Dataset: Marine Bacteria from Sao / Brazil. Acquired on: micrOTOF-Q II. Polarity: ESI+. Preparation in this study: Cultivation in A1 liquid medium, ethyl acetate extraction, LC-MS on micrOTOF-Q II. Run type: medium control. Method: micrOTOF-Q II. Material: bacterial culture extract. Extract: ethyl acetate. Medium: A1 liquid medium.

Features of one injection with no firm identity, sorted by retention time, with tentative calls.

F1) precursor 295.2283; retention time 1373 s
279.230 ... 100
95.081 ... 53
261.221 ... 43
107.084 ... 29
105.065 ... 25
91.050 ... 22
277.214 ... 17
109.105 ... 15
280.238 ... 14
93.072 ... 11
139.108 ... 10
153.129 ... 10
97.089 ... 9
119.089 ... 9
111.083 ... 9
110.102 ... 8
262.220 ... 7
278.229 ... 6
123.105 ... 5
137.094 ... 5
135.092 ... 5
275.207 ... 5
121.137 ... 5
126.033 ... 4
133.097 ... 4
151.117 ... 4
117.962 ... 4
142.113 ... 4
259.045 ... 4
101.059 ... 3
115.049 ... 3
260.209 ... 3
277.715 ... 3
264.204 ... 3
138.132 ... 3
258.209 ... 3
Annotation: Tentative composition C18H31O3+.

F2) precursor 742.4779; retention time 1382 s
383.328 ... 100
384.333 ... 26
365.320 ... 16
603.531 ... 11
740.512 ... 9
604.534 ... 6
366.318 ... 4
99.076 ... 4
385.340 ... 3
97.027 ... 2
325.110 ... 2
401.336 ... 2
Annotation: Ion C39H68NO12+, likely [M+NH4]+ of C39H64O12; structure open. Likely class: Steroids and steroid derivatives. Estimated probability 0.82.
Structure candidates for C39H64O12 [M+NH4]+, most likely first: 24% 1-Hydroxyvitamin D3 cellobioside, C=C1C(=CC=C2CCCC3(C)C2CCC3C(C)CCCC(C)C)CC(OC2OC(CO)C(OC3OC(CO)C(O)C(O)C3O)C(O)C2O)CC1O | 76% not listed
Peaks: 365.320 C27H41+ | 383.328 C27H43O+

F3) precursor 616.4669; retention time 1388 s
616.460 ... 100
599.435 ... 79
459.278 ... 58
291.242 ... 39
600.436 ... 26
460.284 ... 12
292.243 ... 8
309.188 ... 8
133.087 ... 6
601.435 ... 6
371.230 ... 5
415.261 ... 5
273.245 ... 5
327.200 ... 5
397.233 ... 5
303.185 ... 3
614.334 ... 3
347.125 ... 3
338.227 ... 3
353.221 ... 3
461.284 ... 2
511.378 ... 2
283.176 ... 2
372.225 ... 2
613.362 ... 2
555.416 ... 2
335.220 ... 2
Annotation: Ion formula C30H66NO11+; adduct and structure open. Likely class: Organooxygen compounds. A better scan would help confirm this. Estimated probability 0.97.
Peaks: 133.087 C6H13O3+ | 309.188 C14H29O7+ | 327.200 C14H31O8+ | 459.278 C20H43O11+ | 599.435 C30H63O11+ loss of NH3 | 616.460 C30H66NO11+ (precursor)

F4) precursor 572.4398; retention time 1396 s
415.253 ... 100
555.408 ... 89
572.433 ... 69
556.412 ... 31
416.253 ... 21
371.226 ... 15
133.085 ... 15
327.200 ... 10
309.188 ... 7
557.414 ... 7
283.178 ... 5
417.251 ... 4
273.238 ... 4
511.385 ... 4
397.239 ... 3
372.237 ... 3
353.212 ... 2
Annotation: Ion C28H62NO10+, likely [M+NH4]+ of C28H58O10; structure open. Likely class: Organooxygen compounds. Estimated probability 0.85.
Structure candidates for C28H58O10 [M+NH4]+, most likely first: 49% CCCCCCCCCCOCCOCCOCCOCCOCCOCCOCCOCCOCCO | 4% CC(C)CCCCCCCOCCOCCOCCOCCOCCOCCOCCOCCOCCO | 47% not listed
Peaks: 133.085 C6H13O3+ | 309.188 C14H29O7+ | 327.200 C14H31O8+ | 371.226 C16H35O9+ | 415.253 C18H39O10+ | 555.408 C28H59O10+ loss of NH3 | 572.433 C28H62NO10+ (precursor)

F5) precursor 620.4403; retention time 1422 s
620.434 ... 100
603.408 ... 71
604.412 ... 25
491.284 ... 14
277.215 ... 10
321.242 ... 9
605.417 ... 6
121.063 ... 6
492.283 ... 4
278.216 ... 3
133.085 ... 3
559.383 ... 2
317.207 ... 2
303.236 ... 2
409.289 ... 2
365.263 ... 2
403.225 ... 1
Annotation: [M+NH4]+ of C32H58O10; best candidate, uncertain: Igepal CA, CC(C)(C)CC(C)(C)c1ccc(OCCOCCOCCOCCOCCOCCOCCOCCOCCO)cc1. Estimated probability 0.52.
Structure candidates for C32H58O10 [M+NH4]+, most likely first: 52% Igepal CA, CC(C)(C)CC(C)(C)c1ccc(OCCOCCOCCOCCOCCOCCOCCOCCOCCO)cc1 | 48% not listed
Peaks: 121.063 C8H9O+ | 277.215 C18H29O2+ | 321.242 C20H33O3+ | 491.284 C24H43O10+ | 603.408 C32H59O10+ loss of NH3 | 620.434 C32H62NO10+ (precursor)

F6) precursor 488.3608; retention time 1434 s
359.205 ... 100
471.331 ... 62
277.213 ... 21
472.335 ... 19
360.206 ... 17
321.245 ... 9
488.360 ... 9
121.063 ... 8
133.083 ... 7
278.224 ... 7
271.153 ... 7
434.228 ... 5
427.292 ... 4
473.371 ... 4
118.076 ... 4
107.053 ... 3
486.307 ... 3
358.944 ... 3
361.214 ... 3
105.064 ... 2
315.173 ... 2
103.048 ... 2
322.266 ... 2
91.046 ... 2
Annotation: Likely CC(C)(C)CC(C)(C)c1ccc(OCCOCCOCCOCCOCCOCCO)cc1 (C26H46O7, [M+NH4]+). Likely class: Benzene and substituted derivatives. Estimated probability 0.71.
Structure candidates for C26H46O7 [M+NH4]+, most likely first: 71% CC(C)(C)CC(C)(C)c1ccc(OCCOCCOCCOCCOCCOCCO)cc1 | 29% not listed
Peaks: 121.063 C8H9O+ | 271.153 C14H23O5+ | 359.205 C18H31O7+ (*c1ccc(OCCOCCOCCOCCOCCOCCO)cc1) | 471.331 C26H47O7+ loss of NH3 | 488.360 C26H50NO7+ (precursor)

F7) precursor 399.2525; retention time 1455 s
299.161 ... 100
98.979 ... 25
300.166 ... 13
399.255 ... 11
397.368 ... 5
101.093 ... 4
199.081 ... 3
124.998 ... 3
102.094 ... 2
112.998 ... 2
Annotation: Likely Tri(butoxyethyl)phosphate, CCCCOCCOP(=O)(OCCOCCCC)OCCOCCCC or a close isomer (C18H39O7P, [M+H]+). Likely class: Organic phosphoric acids and derivatives. Estimated probability 0.88.
Structure candidates for C18H39O7P [M+H]+, most likely first: 48% Tri(butoxyethyl)phosphate, CCCCOCCOP(=O)(OCCOCCCC)OCCOCCCC | 52% not listed
Peaks: 299.161 C12H28O6P+

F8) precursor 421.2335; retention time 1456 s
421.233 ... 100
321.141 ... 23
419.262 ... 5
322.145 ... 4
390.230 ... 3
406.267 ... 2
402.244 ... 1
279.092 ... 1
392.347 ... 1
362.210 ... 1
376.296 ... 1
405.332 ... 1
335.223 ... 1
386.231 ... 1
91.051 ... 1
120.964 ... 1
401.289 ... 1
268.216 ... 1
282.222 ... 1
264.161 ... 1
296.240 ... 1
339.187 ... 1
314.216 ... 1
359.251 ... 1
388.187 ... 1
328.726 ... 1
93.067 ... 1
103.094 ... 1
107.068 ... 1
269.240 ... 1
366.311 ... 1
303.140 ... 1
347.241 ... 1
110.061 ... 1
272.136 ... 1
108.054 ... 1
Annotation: Likely Tri(butoxyethyl)phosphate, CCCCOCCOP(=O)(OCCOCCCC)OCCOCCCC or a close isomer (C18H39O7P, [M+Na]+). Likely class: Organic phosphoric acids and derivatives. This ion alone may not settle the call. Estimated probability 0.82.
Peaks: 321.141 C12H27NaO6P+ | 421.233 C18H39NaO7P+ (precursor)

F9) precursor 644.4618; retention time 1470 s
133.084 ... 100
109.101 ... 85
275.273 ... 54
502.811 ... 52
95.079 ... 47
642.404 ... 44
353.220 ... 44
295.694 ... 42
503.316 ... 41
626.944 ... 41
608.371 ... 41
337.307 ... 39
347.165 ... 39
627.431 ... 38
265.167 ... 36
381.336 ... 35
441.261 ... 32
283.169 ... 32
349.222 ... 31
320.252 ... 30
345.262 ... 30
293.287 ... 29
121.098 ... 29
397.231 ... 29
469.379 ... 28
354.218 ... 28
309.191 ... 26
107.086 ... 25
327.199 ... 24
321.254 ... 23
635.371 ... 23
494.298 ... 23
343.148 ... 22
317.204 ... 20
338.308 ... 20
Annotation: Mass differences fit NH3 to 627.431. Small ions: 109.101 C8H13+, 107.086 C8H11+. Formula: undetermined. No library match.

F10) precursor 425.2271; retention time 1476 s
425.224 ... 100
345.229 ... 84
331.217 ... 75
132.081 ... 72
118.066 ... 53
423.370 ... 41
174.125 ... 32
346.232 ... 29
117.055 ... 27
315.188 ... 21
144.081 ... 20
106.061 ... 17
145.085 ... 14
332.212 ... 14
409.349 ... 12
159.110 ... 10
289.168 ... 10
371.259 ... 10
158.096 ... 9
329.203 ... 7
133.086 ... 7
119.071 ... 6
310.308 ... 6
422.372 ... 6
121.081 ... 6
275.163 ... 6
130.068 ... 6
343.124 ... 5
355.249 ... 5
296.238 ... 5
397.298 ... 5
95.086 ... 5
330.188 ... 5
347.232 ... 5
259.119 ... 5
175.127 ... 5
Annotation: Small ions: 158.096 C11H12N+, 132.081 C9H10N+, 95.086 C7H11+. Formula: undetermined. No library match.

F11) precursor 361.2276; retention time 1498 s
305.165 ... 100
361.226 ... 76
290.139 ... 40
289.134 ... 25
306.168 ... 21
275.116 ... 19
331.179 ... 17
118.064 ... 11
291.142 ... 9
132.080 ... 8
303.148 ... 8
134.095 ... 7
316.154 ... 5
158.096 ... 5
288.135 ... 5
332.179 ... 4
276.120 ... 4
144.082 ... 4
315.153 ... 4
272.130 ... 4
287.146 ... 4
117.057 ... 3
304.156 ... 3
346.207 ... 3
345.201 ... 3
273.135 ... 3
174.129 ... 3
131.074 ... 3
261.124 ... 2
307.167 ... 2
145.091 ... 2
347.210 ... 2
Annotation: Small ions: 132.080 C9H10N+. Formula candidates: C24H29N2O+ 0.31. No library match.

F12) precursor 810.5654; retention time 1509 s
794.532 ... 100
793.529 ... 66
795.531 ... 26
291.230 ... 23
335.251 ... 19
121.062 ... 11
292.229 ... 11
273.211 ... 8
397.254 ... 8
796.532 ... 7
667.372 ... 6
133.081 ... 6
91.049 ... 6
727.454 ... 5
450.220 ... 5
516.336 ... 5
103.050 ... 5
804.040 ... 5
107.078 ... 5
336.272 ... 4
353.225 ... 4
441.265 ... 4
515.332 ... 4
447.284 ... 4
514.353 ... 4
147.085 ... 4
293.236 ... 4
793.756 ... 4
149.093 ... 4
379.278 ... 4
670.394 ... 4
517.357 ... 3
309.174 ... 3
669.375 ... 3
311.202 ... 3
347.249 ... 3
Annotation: Tentative composition C41H80NO14+. Estimated probability 0.89.
Peaks: 291.230 C19H31O2+ | 336.272 C17H38NO5+ | 353.225 C27H29+ | 450.220 C16H36NO13+ | 516.336 C23H50NO11+ | 793.529 C41H77O14+ loss of NH3

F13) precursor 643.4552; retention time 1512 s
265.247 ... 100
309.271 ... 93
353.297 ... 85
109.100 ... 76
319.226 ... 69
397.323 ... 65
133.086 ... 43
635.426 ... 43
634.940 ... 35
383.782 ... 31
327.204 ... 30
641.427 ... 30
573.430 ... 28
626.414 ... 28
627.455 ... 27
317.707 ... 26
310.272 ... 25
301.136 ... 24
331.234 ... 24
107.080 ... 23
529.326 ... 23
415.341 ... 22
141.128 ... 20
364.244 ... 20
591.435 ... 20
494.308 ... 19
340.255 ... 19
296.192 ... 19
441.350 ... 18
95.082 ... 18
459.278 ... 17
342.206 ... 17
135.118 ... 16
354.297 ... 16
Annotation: Small ions: 141.128 C9H17O+, 135.118 C10H15+. Formula: undetermined. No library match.

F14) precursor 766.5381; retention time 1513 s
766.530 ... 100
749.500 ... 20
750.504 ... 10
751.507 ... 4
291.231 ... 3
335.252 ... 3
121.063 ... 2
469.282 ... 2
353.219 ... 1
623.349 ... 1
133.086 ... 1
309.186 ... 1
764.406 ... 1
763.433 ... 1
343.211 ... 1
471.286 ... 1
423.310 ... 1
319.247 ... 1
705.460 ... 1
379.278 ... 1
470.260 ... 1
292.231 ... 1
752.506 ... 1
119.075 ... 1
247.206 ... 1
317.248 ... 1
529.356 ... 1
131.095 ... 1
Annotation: Ion C39H76NO13+, likely [M+NH4]+ of C39H72O13; structure open. Estimated probability 0.80.
Structure candidates for C39H72O13 [M+NH4]+, most likely first: 48% CCCCCCCCCc1ccc(OCCOCCOCCOCCOCCOCCOCCOCCOCCOCCOCCOCCO)cc1 | 6% CCCCC(CCCC)c1ccc(OCCOCCOCCOCCOCCOCCOCCOCCOCCOCCOCCOCCO)cc1 | 4% CCCCCCC(C)(C)c1ccc(OCCOCCOCCOCCOCCOCCOCCOCCOCCOCCOCCOCCO)cc1 | 42% not listed
Peaks: 121.063 C8H9O+ | 133.086 C6H13O3+ | 291.231 C19H31O2+ | 309.186 C21H25O2+ | 749.500 C39H73O13+ loss of NH3 | 766.530 C39H76NO13+ (precursor)

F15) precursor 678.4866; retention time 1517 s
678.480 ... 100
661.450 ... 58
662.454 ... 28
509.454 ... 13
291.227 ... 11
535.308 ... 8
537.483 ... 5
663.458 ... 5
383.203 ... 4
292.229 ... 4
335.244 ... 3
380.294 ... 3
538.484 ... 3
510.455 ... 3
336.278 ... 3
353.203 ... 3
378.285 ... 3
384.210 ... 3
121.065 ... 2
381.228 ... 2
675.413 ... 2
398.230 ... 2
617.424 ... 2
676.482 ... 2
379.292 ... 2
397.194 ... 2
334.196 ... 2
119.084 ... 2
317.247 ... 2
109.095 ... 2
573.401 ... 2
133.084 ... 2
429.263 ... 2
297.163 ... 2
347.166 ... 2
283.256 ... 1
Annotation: Tentative composition C39H65N3NaO5+. Estimated probability 0.51.
Peaks: 384.210 C21H31NNaO4+ | 535.308 C30H44N2NaO5+ | 661.450 C39H62N2NaO5+ loss of NH3 | 678.480 C39H65N3NaO5+ (precursor)
